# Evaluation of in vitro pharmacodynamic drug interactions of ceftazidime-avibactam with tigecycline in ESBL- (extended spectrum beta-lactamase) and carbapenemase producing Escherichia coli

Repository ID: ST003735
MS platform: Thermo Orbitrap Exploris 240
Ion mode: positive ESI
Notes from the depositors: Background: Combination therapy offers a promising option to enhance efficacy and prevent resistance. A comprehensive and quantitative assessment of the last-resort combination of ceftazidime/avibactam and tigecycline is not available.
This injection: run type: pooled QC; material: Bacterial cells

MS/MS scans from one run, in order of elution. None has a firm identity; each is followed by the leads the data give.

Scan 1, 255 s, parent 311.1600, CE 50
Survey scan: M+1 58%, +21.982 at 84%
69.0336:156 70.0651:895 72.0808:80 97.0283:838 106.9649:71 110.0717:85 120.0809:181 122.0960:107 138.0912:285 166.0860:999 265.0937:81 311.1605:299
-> Small ions: 166.0860 C9H12NO2+, 138.0912 C8H12NO+, 122.0960 C8H12N+, 120.0809 C8H10N+, 97.0283 C5H5O2+, 72.0808 C4H10N+, 70.0651 C4H8N+, 69.0336 C4H5O+. Commonly read as 120.0809 (phenylalanine immonium), 70.0651 (proline immonium), though other structures fit. No confident formula. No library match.

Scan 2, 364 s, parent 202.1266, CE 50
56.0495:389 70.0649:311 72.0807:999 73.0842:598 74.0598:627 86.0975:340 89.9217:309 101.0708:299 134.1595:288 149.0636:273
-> The ion is C9H17N2O3+. The selected precursor is its M+1 isotope peak.

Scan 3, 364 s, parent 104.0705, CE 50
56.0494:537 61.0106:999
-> C4H10NO2+; most likely C4H9NO2 as [M+H]+. No structure assigned. Much of the strong signal is not assigned to this ion. The spectrum may be mixed.

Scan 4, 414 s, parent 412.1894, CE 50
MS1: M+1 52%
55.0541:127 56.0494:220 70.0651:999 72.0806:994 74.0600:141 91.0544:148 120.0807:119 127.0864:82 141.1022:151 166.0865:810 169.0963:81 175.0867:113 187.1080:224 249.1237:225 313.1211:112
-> Small ions: 166.0865 C9H12NO2+, 141.1022 C7H13N2O+, 127.0864 C6H11N2O+, 120.0807 C8H10N+, 91.0544 C7H7+, 74.0600 C3H8NO+, 72.0806 C4H10N+, 70.0651 C4H8N+, 56.0494 C3H6N+, 55.0541 C4H7+. Commonly read as 70.0651 (proline immonium), though other structures fit. No confident formula. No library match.

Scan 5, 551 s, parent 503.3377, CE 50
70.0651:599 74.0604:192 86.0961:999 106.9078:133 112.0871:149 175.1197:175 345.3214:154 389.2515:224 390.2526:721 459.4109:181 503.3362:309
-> C22H44N7O6+; most likely C22H43N7O6 as [M+H]+. No structure assigned. The selected precursor is its M+1 isotope peak.

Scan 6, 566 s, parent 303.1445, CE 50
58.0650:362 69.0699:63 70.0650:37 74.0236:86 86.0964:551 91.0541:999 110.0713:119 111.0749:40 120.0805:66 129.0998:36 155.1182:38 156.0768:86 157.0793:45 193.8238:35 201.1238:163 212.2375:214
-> Small ions: 156.0768 C6H10N3O2+, 120.0805 C8H10N+, 110.0713 C5H8N3+, 91.0541 C7H7+, 86.0964 C5H12N+, 74.0236 C2H4NO2+, 69.0699 C5H9+, 58.0650 C3H8N+. Commonly read as 91.0541 (benzyl or tropylium), 86.0964 (leucine or isoleucine immonium), though other structures fit. No confident formula. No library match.

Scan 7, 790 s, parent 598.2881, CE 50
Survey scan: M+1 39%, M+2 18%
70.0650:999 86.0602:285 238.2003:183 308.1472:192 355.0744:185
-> Small ions: 86.0602 C4H8NO+, 70.0650 C4H8N+. Commonly read as 70.0650 (proline immonium), though other structures fit. No confident formula. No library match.
